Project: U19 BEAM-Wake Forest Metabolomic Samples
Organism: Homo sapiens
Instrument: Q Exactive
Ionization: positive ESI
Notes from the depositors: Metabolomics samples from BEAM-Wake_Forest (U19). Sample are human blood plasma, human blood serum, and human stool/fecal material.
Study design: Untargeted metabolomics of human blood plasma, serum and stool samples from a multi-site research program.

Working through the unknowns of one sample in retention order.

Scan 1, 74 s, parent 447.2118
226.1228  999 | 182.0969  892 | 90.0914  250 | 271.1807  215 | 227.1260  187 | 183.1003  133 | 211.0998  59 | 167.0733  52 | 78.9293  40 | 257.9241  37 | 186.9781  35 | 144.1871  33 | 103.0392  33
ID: Losses from the precursor: C6H8O6 to 271.1807. By mass alone: 90.0914 C4H12NO+.

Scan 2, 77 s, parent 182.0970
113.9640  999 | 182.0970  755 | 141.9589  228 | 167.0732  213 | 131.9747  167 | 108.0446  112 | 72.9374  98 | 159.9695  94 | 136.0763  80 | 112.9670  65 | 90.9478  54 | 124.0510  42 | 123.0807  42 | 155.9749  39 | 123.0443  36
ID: No annotation.

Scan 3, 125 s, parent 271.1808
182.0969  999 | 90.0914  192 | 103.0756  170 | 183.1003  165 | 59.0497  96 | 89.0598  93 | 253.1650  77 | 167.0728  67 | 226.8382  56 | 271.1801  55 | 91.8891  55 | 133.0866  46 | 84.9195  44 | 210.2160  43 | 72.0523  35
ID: Formula candidates: C17H23N2O+ (score 0.76, explains 43%). The first would be C17H22N2O as [M+H]+. Under C17H23N2O+: peaks explained: 182.0969 C13H12N+, 90.0914 C4H12NO+, 59.0497 C3H7O+.

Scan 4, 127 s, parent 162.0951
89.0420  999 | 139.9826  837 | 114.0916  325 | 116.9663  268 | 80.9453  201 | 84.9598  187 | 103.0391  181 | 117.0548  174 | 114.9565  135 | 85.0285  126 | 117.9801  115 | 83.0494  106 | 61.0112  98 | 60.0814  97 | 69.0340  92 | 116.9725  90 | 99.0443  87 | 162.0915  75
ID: Losses from the precursor: CH4S to 114.0916. By mass alone: 114.0916 C6H12NO+, 60.0814 C3H10N+.

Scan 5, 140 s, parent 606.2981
103.0391  999 [C4H7O3+] | 89.0598  765 [C4H9O2+] | 133.0863  534 [C6H13O3+] | 385.2070  364 [C16H33O10+] | 87.0443  139 [C4H7O2+] | 131.0707  105 [C6H11O3+] | 193.9179  98 | 175.0968  81 [C8H15O4+] | 147.0656  79 [C6H11O4+] | 170.1532  72 [C10H20NO+] | 367.4516  72 | 216.0716  70 [C5H14NO8+] | 355.6645  67 | 129.9270  66 | 281.1897  66 [C20H25O+] | 231.8544  63 | 231.2323  63 [C14H31O2+] | 197.7910  63
ID: Ion C24H48NO16+, likely [M+NH4]+ of C24H44O16; structure open. This scan alone may not settle the call.
Candidates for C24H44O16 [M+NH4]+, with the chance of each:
0.31 COCC1OC(OC2C(COC)OC(OC3C(COC)OC(O)C(OC)C3O)C(OC)C2O)C(OC)C(O)C1O
0.05 COC1C(O)OC(CO)C(OC2OC(CO)C(OC3OC(CO)C(O)C(OC)C3OC)C(OC)C2OC)C1OC
0.05 COCC1OC(OC2C(COC)OC(OC3C(COC)OC(O)C(O)C3OC)C(O)C2OC)C(O)C(OC)C1O
0.59 not listed

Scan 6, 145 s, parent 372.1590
103.0391  999 [C4H7O3+] | 208.0432  323 [C10H10NO2S+] | 147.0654  170 [C6H11O4+] | 285.0901  145 [C12H17N2O4S+ loss of C4H9NO] | 87.0443  131 [C4H7O2+] | 279.1442  130 | 182.0273  117 [C8H8NO2S+] | 89.0598  114 [C4H9O2+] | 103.0755  106 [C5H11O2+] | 295.0752  104 [C13H15N2O4S+ loss of C3H11NO] | 327.1010  102 [C14H19N2O5S+ loss of C2H7N] | 133.0863  91 [C6H13O3+] | 104.0425  77 | 235.1174  70 | 191.0922  66 [C8H15O5+] | 140.0171  55 [C6H6NOS+] | 59.0496  53 [C3H7O+] | 144.0658  53 [C6H10NO3+]
ID: Ion formula probably C16H26N3O5S+.

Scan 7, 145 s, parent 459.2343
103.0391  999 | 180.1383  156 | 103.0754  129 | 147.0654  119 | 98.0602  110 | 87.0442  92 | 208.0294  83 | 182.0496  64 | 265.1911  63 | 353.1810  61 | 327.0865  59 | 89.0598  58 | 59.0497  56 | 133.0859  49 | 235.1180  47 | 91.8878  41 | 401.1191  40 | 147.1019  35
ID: Formula candidates: C21H35N2O9+ (score 0.54, explains 77%). Under C21H35N2O9+: assigned ions: 353.1810 C15H29O9+, 265.1911 C15H25N2O2+, 235.1180 C10H19O6+, 180.1383 C11H18NO+, 147.0654 C6H11O4+, 133.0859 C6H13O3+, 103.0754 C5H11O2+, 103.0391 C4H7O3+, 98.0602 C5H8NO+, 89.0598 C4H9O2+, 87.0442 C4H7O2+, 59.0497 C3H7O+.

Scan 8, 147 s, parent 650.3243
103.0391  999 [C4H7O3+] | 89.0598  745 [C4H9O2+] | 133.0863  683 [C6H13O3+] | 87.0442  243 [C4H7O2+] | 429.2330  183 [C18H37O11+] | 177.1127  137 [C8H17O4+] | 147.0656  135 [C6H11O4+] | 131.0707  101 [C6H11O3+] | 175.0967  101 [C8H15O4+] | 235.1179  80 [C10H19O6+] | 383.2269  49 | 430.2369  45 | 207.1233  44 [C9H19O5+] | 104.0424  43 | 134.0895  37 | 90.0633  35 | 163.0968  35 | 103.0756  30
ID: Ion formula probably C26H52NO17+.

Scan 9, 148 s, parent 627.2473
451.2155  999 [C18H36NaO11+] | 393.2104  291 [C16H34NaO9+] | 452.2192  260 | 516.4482  54 | 529.0214  51 | 520.8308  48 | 316.8276  46 | 288.0362  44 | 375.6734  44 | 289.0188  43 [C10H9O10+] | 142.1649  40 | 88.9584  39 | 62.9837  38
ID: Ion C24H44NaO17+, likely [M+Na]+ of C24H44O17; structure open. This ion alone may not settle the call.

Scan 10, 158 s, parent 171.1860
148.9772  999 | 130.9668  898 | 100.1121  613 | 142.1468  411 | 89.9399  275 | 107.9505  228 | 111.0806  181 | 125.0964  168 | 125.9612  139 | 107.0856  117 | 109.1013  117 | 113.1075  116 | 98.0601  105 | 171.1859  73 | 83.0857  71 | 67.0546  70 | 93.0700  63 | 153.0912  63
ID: Composition C10H23N2+; not identified further. This scan alone may not settle the call. Some main peaks are unassigned, so the spectrum may be mixed.

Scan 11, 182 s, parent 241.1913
241.1912  999 [C13H25N2O2+ (precursor)] | 100.1122  208 [C6H14N+] | 135.0808  172 | 81.0701  123 [C6H9+] | 98.0966  104 [C6H12N+] | 116.1072  101 [C6H14NO+] | 177.0910  98 | 149.0962  52 [C10H13O+ loss of C3H12N2O] | 61.0401  51 | 143.1183  50 [C7H15N2O+ loss of C6H10O] | 195.1017  46 | 95.0858  45 [C7H11+] | 83.0857  35 [C6H11+] | 73.9963  34 | 85.0649  29 [C5H9O+] | 200.8689  28 | 93.0696  28 [C7H9+] | 53.9067  26
ID: Ion formula probably C13H25N2O2+.

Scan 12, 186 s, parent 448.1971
272.1647  999 [C17H22NO2+] | 273.1683  217 | 201.1279  109 [C14H17O+] | 85.0285  91 [C4H5O2+] | 448.1965  91 [C23H30NO8+ (precursor)] | 91.8887  83 | 255.2108  80 [C19H27+] | 141.0186  78 [C6H5O4+] | 103.0390  57 [C4H7O3+] | 332.2493  55 | 113.0233  54 [C5H5O3+] | 288.3427  53 | 303.9582  52 | 187.1492  47 [C14H19+] | 97.0285  46 [C5H5O2+] | 50.9375  36
ID: Ion C23H30NO8+, likely [M+H]+ of C23H29NO8; structure open.

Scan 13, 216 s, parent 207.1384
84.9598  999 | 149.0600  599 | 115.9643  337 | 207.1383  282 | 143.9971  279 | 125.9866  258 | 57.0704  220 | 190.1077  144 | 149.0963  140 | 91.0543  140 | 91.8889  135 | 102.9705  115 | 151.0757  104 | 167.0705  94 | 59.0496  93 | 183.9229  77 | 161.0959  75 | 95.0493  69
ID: Ion formula probably C13H19O2+. This scan alone may not settle the call. Some main peaks are unassigned, so the spectrum may be mixed.

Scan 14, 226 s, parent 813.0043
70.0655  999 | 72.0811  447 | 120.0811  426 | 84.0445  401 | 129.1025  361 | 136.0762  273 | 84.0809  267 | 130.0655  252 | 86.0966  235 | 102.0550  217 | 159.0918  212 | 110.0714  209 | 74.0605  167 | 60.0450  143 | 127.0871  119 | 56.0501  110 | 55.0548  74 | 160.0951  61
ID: By mass alone: 159.0918 C10H11N2+, 136.0762 C8H10NO+, 130.0655 C9H8N+, 129.1025 C6H13N2O+, 127.0871 C6H11N2O+, 120.0811 C8H10N+, 110.0714 C5H8N3+, 102.0550 C4H8NO2+, 86.0966 C5H12N+, 84.0809 C5H10N+, 84.0445 C4H6NO+, 74.0605 C3H8NO+, 72.0811 C4H10N+, 70.0655 C4H8N+, 60.0450 C2H6NO+.

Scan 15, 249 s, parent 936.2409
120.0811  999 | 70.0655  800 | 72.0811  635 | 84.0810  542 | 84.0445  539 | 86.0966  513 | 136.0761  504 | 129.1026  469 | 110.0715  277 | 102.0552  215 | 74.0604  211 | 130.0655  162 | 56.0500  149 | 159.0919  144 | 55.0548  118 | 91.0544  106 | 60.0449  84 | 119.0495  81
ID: By mass alone: 159.0919 C10H11N2+, 136.0761 C8H10NO+, 130.0655 C9H8N+, 129.1026 C6H13N2O+, 120.0811 C8H10N+, 110.0715 C5H8N3+, 102.0552 C4H8NO2+, 91.0544 C7H7+, 86.0966 C5H12N+, 84.0810 C5H10N+, 84.0445 C4H6NO+, 74.0604 C3H8NO+, 72.0811 C4H10N+, 70.0655 C4H8N+, 60.0449 C2H6NO+, 56.0500 C3H6N+, 55.0548 C4H7+.
